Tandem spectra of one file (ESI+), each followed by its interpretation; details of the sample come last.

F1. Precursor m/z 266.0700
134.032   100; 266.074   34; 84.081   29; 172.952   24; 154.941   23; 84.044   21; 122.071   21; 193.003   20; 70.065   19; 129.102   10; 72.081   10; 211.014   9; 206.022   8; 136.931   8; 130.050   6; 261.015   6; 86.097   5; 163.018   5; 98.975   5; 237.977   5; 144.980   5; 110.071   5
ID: Low-mass fragments fit 130.050 C5H8NO3+, 122.071 C6H8N3+, 86.097 C5H12N+, 84.081 C5H10N+, 84.044 C4H6NO+, 72.081 C4H10N+, 70.065 C4H8N+. Elutes at 19 s.

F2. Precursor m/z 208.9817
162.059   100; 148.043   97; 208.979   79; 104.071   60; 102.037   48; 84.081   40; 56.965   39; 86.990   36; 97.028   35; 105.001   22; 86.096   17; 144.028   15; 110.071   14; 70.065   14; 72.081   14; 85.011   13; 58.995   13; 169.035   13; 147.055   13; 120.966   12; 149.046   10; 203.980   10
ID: No confident match or formula. Elutes at 19 s.

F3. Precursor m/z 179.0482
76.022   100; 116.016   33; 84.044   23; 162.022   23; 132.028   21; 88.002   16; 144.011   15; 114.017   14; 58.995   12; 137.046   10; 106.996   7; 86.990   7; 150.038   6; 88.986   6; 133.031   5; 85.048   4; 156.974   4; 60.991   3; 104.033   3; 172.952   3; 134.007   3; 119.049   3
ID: Likely Cys-gly, NC(CS)C(=O)NCC(=O)O or a close isomer (C5H10N2O3S, [M+H]+). Class: Carboxylic acids and derivatives. A better scan would help confirm this. Elutes at 21 s.
Assigned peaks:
  58.995 C2H3S+
  76.022 C2H6NS+
  84.044 C4H6NO+ loss of CH5NO2S
  86.990 C3H3OS+ loss of C2H8N2O2
  116.016 C4H6NOS+ loss of CH5NO2
  144.011 C5H6NO2S+ loss of H2O + NH3
  162.022 C5H8NO3S+ loss of NH3
Ranked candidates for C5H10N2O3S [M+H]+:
  86% Cys-gly, NC(CS)C(=O)NCC(=O)O
  14% other

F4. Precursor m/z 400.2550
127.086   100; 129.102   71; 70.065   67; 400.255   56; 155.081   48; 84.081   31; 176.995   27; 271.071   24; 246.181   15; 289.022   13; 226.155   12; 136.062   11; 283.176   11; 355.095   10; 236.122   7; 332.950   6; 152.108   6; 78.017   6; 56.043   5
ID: Likely formula C18H33N5O5 ([M+H]+, ion C18H34N5O5+). Elutes at 26 s.
Assigned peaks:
  70.065 C4H8N+
  84.081 C5H10N+
  127.086 C6H11N2O+
  129.102 C6H13N2O+
  136.062 C5H6N5+
  152.108 C9H14NO+
  155.081 C7H11N2O2+
  226.155 C11H20N3O2+
  246.181 C11H24N3O3+
  283.176 C13H23N4O3+
  400.255 C18H34N5O5+ (precursor)
Ranked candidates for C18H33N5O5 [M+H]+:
  10% CC(C)C(NC(=O)CNC(=O)C1CCCN1C(=O)C(N)CCCCN)C(=O)O
  5% CC(C)C(NC(=O)C(CCCCN)NC(=O)C1CCCN1C(=O)CN)C(=O)O (in silico)
  85% other

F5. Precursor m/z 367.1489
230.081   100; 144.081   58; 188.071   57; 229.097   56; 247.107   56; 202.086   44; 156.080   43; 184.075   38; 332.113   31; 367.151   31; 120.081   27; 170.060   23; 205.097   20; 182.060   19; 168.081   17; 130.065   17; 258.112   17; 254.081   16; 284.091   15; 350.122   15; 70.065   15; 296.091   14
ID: Precursor loses NH3 to 350.122, H2O + NH3 to 332.113, C6H10O5 to 205.097. Tentative formulas, best first: C17H23N2O7+, score 0.90. The first would be C17H22N2O7 as [M+H]+. Assuming C17H23N2O7+: main product ions: 350.122 C17H20NO7+, 332.113 C17H18NO6+, 296.091 C17H14NO4+, 284.091 C16H14NO4+, 258.112 C15H16NO3+, 254.081 C15H12NO3+, 247.107 C13H15N2O3+, 230.081 C13H12NO3+, 229.097 C13H13N2O2+, 205.097 C11H13N2O2+, 202.086 C12H12NO2+, 188.071 C11H10NO2+, 184.075 C12H10NO+, 182.060 C12H8NO+, 170.060 C11H8NO+, 168.081 C12H10N+, 156.080 C11H10N+, 144.081 C10H10N+, 130.065 C9H8N+, 120.081 C8H10N+, 70.065 C4H8N+. Elutes at 29 s.

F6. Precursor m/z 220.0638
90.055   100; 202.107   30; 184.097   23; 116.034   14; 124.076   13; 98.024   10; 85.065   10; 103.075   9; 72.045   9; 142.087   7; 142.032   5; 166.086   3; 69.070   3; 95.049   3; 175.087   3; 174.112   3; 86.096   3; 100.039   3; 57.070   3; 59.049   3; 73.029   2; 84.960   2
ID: Low-mass fragments fit 142.087 C7H12NO2+, 124.076 C7H10NO+, 116.034 C4H6NO3+, 103.075 C5H11O2+, 98.024 C4H4NO2+, 90.055 C3H8NO2+, 85.065 C5H9O+, 72.045 C3H6NO+. Tentative formulas, best first: C8H14NO4S+, score 0.50. Elutes at 32 s.

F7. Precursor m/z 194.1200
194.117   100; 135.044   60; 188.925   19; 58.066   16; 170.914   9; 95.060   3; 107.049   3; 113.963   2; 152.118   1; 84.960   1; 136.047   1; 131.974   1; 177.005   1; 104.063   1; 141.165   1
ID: Low-mass fragments fit 58.066 C3H8N+. Elutes at 33 s.

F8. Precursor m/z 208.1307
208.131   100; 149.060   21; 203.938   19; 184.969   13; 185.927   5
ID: The ion is C10H19NNaO2+. Another ion of the same compound would help confirm this. Elutes at 66 s.

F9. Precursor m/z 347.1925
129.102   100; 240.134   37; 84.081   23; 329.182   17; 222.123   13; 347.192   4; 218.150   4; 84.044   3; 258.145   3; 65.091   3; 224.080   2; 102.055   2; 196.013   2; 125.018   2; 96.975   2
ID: Tentatively Glu-Lys-Ala, CC(NC(=O)C(CCCCN)NC(=O)C(N)CCC(=O)O)C(=O)O or a related isomer (C14H26N4O6, [M+H]+). Elutes at 120 s.
Assigned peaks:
  84.081 C5H10N+
  129.102 C6H13N2O+
  218.150 C9H20N3O3+
  222.123 C11H16N3O2+
  240.134 C11H18N3O3+
  329.182 C14H25N4O5+ loss of H2O
  347.192 C14H27N4O6+ (precursor)
Ranked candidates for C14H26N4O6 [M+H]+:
  60% Glu-Lys-Ala, CC(NC(=O)C(CCCCN)NC(=O)C(N)CCC(=O)O)C(=O)O
  40% other

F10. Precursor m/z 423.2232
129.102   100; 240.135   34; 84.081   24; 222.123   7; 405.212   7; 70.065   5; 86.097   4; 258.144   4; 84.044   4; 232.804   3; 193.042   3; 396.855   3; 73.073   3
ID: Likely Glu-Lys-Phe, NCCCCC(NC(=O)C(N)CCC(=O)O)C(=O)NC(Cc1ccccc1)C(=O)O or a close isomer (C20H30N4O6, [M+H]+). Class: Polypeptides. Elutes at 122 s.
Assigned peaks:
  70.065 C4H8N+
  84.081 C5H10N+
  86.097 C5H12N+
  129.102 C6H13N2O+
  222.123 C11H16N3O2+
  240.135 C11H18N3O3+
  258.144 C11H20N3O4+
  405.212 C20H29N4O5+ loss of H2O
Ranked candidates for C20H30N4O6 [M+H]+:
  74% Glu-Lys-Phe, NCCCCC(NC(=O)C(N)CCC(=O)O)C(=O)NC(Cc1ccccc1)C(=O)O
  26% other

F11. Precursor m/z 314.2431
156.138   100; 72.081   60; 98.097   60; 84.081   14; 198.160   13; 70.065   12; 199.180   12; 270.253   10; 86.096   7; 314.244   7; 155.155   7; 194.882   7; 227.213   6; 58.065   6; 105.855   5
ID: Best ion formula, uncertain: C16H32N3O3+. Elutes at 139 s.
Assigned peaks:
  58.065 C3H8N+
  70.065 C4H8N+
  72.081 C4H10N+
  84.081 C5H10N+
  86.096 C5H12N+
  98.097 C6H12N+
  155.155 C9H19N2+
  156.138 C9H18NO+
  198.160 C10H20N3O+
  199.180 C11H23N2O+
  270.253 C15H32N3O+ loss of CO2
  314.244 C16H32N3O3+ (precursor)

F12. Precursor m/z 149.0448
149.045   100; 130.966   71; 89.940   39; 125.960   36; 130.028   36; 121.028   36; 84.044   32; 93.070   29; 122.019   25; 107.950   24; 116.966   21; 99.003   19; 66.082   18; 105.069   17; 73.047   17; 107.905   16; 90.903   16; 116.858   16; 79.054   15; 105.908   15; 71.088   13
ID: Low-mass fragments fit 84.044 C4H6NO+, 79.054 C6H7+. Elutes at 176 s.

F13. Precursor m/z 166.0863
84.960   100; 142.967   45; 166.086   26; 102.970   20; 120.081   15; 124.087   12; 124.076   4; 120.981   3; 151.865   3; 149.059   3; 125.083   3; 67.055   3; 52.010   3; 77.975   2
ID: The ion is C9H12NO2+. Some main peaks are unassigned, so the spectrum may be mixed. Elutes at 178 s.

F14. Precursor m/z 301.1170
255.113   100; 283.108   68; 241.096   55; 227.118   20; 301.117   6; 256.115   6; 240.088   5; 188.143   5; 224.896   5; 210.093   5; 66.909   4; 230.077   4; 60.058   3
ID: Likely formula C16H16N2O4 ([M+H]+, ion C16H17N2O4+). Elutes at 217 s.
Assigned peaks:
  227.118 C14H15N2O+ loss of C2H2O3
  255.113 C15H15N2O2+ loss of CH2O2
  283.108 C16H15N2O3+ loss of H2O
  301.117 C16H17N2O4+ (precursor)
Ranked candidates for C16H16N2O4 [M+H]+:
  5% C=CC1=C(C)C(=CC2=C(C)C(=CCC(=O)O)C(=O)N2)NC1=O (in silico)
  5% C=CC1=C(C)C(=O)NC1=CC1=C(C)C(=CCC(=O)O)C(=O)N1 (in silico)
  90% other

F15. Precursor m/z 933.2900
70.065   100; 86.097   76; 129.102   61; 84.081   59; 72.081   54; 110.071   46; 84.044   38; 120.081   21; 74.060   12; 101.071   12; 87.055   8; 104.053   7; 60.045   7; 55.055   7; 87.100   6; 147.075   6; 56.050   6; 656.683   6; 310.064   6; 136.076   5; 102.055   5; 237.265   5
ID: Low-mass fragments fit 129.102 C6H13N2O+, 120.081 C8H10N+, 110.071 C5H8N3+, 101.071 C4H9N2O+, 87.055 C3H7N2O+, 86.097 C5H12N+, 84.081 C5H10N+, 84.044 C4H6NO+, 74.060 C3H8NO+, 72.081 C4H10N+, 70.065 C4H8N+, 56.050 C3H6N+. Elutes at 232 s.

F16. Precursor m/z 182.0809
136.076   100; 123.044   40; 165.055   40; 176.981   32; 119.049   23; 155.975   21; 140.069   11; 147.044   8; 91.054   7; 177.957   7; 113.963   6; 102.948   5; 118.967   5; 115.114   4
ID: Likely formula C9H11NO3 ([M+H]+, ion C9H12NO3+). A better scan would help confirm this. Elutes at 249 s.
Assigned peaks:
  91.054 C7H7+ loss of C2H5NO3
  119.049 C8H7O+ loss of CH5NO2
  123.044 C7H7O2+ loss of C2H5NO
  136.076 C8H10NO+ loss of CH2O2
  147.044 C9H7O2+ loss of H2O + NH3
  165.055 C9H9O3+ loss of NH3
Ranked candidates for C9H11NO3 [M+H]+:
  30% Tyrosine, NC(Cc1ccc(O)cc1)C(=O)O
  10% 2-[(2-hydroxyphenyl)methylamino]acetic acid, O=C(O)CNCc1ccccc1O
  9% o-Tyrosine, NC(Cc1ccccc1O)C(=O)O
  51% other

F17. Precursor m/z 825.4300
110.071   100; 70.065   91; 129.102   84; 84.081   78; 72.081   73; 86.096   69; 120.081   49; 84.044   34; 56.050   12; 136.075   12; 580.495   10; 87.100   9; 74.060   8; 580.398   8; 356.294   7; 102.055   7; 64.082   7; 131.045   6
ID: Low-mass fragments fit 136.075 C8H10NO+, 129.102 C6H13N2O+, 120.081 C8H10N+, 110.071 C5H8N3+, 102.055 C4H8NO2+, 86.096 C5H12N+, 84.081 C5H10N+, 84.044 C4H6NO+, 74.060 C3H8NO+, 72.081 C4H10N+, 70.065 C4H8N+, 56.050 C3H6N+. Elutes at 254 s.

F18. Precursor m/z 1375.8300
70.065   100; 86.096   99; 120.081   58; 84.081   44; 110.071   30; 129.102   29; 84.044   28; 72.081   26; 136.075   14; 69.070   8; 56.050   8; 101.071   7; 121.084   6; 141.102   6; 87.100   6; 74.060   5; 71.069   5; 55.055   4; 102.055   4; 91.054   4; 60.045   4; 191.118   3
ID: Low-mass fragments fit 141.102 C7H13N2O+, 136.075 C8H10NO+, 129.102 C6H13N2O+, 120.081 C8H10N+, 110.071 C5H8N3+, 101.071 C4H9N2O+, 86.096 C5H12N+, 84.081 C5H10N+, 84.044 C4H6NO+, 72.081 C4H10N+, 70.065 C4H8N+, 69.070 C5H9+, 56.050 C3H6N+. Elutes at 274 s.

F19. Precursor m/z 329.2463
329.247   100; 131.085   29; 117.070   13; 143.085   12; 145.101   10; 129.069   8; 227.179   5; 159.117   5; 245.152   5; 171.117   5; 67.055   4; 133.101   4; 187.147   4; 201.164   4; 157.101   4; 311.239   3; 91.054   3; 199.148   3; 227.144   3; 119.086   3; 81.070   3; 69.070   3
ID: Likely the lipid FA 22:5;O (C22H34O3, [M+H-H2O]+). Elutes at 291 s.
Assigned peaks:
  67.055 C5H7+
  69.070 C5H9+
  81.070 C6H9+
  91.054 C7H7+
  117.070 C9H9+
  119.086 C9H11+
  129.069 C10H9+
  131.085 C10H11+
  133.101 C10H13+
  143.085 C11H11+
  145.101 C11H13+
  157.101 C12H13+
  159.117 C12H15+
  171.117 C13H15+
  187.147 C14H19+
  199.148 C15H19+
  201.164 C15H21+
  227.144 C16H19O+
  227.179 C17H23+
  329.247 C22H33O2+ (precursor)

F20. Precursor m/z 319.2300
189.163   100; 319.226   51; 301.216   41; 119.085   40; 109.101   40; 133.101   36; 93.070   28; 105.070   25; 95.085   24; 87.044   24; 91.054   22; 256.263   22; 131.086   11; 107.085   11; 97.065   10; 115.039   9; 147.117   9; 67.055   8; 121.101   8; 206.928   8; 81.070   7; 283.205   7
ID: Low-mass fragments fit 119.085 C9H11+, 115.039 C5H7O3+, 109.101 C8H13+, 107.085 C8H11+, 105.070 C8H9+, 97.065 C6H9O+, 95.085 C7H11+, 93.070 C7H9+, 91.054 C7H7+, 87.044 C4H7O2+, 81.070 C6H9+, 67.055 C5H7+. Elutes at 303 s.

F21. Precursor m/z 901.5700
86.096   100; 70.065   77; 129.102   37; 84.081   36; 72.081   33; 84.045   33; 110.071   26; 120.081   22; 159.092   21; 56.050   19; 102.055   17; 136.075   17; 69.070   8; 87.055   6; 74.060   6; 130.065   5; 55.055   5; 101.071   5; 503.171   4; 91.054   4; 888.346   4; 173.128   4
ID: Low-mass fragments fit 159.092 C10H11N2+, 136.075 C8H10NO+, 130.065 C9H8N+, 129.102 C6H13N2O+, 120.081 C8H10N+, 110.071 C5H8N3+, 102.055 C4H8NO2+, 101.071 C4H9N2O+, 87.055 C3H7N2O+, 86.096 C5H12N+, 84.081 C5H10N+, 84.045 C4H6NO+, 74.060 C3H8NO+, 72.081 C4H10N+, 70.065 C4H8N+, 69.070 C5H9+, 56.050 C3H6N+, 55.055 C4H7+. Elutes at 309 s.

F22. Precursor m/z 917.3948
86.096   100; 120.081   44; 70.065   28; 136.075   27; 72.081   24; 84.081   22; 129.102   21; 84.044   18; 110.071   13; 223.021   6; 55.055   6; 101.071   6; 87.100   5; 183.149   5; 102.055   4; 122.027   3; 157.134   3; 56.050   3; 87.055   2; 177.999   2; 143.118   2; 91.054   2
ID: Low-mass fragments fit 136.075 C8H10NO+, 129.102 C6H13N2O+, 120.081 C8H10N+, 110.071 C5H8N3+, 101.071 C4H9N2O+, 86.096 C5H12N+, 84.081 C5H10N+, 84.044 C4H6NO+, 72.081 C4H10N+, 70.065 C4H8N+, 55.055 C4H7+. Elutes at 311 s.

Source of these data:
Source: Mus musculus
MS platform: Q Exactive
Preparation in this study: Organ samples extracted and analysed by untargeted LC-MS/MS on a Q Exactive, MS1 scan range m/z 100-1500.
Material: lung
Sex: female
Data set: ABX 3D Mouse Plates 22-28
MassIVE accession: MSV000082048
